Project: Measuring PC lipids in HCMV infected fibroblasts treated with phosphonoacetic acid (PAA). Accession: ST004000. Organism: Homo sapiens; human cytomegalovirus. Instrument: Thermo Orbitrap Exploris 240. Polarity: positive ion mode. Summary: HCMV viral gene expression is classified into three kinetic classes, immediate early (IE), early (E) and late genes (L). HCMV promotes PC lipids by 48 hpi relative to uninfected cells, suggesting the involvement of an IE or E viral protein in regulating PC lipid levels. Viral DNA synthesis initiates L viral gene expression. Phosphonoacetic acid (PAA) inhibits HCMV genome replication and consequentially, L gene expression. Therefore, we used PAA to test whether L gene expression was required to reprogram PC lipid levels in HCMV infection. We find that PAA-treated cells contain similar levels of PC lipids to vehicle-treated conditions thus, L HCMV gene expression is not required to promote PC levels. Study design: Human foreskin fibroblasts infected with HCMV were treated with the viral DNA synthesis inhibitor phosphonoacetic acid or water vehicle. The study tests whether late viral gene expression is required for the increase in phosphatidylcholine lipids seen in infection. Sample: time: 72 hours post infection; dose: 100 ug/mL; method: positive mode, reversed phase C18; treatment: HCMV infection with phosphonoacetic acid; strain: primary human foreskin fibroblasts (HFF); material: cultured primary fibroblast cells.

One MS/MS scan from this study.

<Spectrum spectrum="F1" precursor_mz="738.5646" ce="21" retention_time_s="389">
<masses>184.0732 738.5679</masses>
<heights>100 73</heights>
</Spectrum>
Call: Ranked ion formulas (unconfirmed): C39H81NO9P+ (score 0.67, explains 85%). Top candidate: [M+H]+ of C39H80NO9P.
